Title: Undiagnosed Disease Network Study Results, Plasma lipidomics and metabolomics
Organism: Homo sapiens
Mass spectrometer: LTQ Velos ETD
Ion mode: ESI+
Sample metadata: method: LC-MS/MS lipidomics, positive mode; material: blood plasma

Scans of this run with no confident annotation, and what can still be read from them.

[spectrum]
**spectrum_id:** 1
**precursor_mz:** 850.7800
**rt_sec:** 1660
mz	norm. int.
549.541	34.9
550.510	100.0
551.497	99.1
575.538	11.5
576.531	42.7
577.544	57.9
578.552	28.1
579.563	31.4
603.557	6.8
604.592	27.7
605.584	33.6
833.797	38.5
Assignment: Composition C53H102NO6+; not identified further. What was isolated is the M+2 isotope of that ion.

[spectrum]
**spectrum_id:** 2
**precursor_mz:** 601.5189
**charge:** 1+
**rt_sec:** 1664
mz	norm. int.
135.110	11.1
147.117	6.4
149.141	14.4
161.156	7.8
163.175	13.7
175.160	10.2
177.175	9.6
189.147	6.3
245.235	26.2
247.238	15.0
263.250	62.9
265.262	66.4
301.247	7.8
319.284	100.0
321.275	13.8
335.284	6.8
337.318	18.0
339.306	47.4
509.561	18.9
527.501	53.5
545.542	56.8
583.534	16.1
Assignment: Peaks explained: 339.306 C25H39+, 319.284 C18H39O4+, 147.117 C11H15+. Ion formula probably C39H69O4+.

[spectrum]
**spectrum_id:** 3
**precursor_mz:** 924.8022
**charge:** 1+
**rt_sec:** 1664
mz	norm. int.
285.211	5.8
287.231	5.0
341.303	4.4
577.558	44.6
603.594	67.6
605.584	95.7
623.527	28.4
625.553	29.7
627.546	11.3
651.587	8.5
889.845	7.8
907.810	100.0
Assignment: Fragment formulas: 623.527 C38H71O6+, 577.558 C38H73O3+. Ion formula probably C59H106NO6+.

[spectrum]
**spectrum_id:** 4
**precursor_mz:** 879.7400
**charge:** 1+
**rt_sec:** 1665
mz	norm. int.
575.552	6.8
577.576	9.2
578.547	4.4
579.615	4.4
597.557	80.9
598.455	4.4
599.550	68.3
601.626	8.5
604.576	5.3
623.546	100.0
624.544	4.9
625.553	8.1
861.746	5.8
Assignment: Composition C55H100NaO6+; not identified further. This scan alone may not settle the call.

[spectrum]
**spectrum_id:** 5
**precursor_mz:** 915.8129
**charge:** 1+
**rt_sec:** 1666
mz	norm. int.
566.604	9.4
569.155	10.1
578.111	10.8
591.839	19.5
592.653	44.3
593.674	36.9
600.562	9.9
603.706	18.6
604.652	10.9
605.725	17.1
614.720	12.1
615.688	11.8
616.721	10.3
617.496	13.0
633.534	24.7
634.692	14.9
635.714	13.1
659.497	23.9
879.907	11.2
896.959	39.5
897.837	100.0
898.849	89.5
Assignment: Ion formula probably C57H107N2O6+. This ion alone may not settle the call.

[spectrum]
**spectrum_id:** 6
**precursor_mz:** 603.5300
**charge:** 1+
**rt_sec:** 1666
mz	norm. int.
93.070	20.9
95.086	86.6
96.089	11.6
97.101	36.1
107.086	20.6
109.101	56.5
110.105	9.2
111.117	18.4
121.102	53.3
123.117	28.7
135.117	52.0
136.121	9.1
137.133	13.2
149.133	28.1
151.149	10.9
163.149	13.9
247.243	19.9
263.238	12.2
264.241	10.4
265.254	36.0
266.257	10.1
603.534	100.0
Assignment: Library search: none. Tentative formulas, best first: C34H71N2O6+, score 0.43. Fragments with one fitting formula: 121.102 C9H13+, 109.101 C8H13+, 95.086 C7H11+.

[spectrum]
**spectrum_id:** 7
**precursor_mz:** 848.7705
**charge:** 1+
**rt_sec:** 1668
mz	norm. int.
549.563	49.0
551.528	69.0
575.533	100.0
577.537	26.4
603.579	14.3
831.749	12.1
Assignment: Composition C53H102NO6+; not identified further. This scan alone may not settle the call.

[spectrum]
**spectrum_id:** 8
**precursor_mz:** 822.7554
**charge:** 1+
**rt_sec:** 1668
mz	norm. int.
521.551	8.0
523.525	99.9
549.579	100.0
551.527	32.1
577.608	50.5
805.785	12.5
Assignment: Ion formula probably C51H100NO6+. This scan alone may not settle the call.

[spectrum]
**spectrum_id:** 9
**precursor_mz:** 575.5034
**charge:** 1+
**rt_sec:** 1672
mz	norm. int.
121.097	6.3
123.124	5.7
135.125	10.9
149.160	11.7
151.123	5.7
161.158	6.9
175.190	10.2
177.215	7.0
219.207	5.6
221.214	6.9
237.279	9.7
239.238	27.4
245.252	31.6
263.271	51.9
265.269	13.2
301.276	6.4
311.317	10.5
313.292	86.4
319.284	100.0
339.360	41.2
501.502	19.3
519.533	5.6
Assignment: Composition C37H67O4+; not identified further. This scan alone may not settle the call.

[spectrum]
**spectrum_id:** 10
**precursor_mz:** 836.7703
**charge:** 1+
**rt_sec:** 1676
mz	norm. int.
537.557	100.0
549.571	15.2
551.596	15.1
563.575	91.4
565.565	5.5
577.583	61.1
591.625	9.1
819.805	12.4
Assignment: Ion formula probably C52H102NO6+. This scan alone may not settle the call.

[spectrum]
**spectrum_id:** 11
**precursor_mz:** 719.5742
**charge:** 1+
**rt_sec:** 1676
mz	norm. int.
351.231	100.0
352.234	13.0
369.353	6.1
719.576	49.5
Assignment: Assigned ions: 369.353 C27H45+, 351.231 C22H32NaO2+. Probably CE 22:6, C49H76O2, as [M+Na]+. (p = 0.79)

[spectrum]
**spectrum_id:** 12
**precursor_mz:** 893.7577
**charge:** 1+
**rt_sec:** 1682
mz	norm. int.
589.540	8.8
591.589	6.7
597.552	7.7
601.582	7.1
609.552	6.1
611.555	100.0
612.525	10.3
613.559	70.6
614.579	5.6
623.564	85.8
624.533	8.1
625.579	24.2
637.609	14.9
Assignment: Composition C56H102NaO6+; not identified further. Class: Glycerolipids. This scan alone may not settle the call. (p = 0.94)

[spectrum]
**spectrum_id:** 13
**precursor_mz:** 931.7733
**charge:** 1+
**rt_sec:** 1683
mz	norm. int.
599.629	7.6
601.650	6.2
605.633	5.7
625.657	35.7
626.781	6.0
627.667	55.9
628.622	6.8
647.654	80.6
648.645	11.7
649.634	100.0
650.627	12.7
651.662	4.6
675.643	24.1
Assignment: Composition C59H104NaO6+; not identified further. This scan alone may not settle the call.

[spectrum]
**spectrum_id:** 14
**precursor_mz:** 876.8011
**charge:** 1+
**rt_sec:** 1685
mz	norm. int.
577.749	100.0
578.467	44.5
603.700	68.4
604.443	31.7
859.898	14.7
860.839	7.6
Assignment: Ion formula probably C55H106NO6+. This scan alone may not settle the call.

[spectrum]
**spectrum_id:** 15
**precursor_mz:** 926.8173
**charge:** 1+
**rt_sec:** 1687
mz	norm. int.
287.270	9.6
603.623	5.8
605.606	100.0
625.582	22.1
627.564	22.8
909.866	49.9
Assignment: Ion formula probably C59H108NO6+. (p = 0.82)
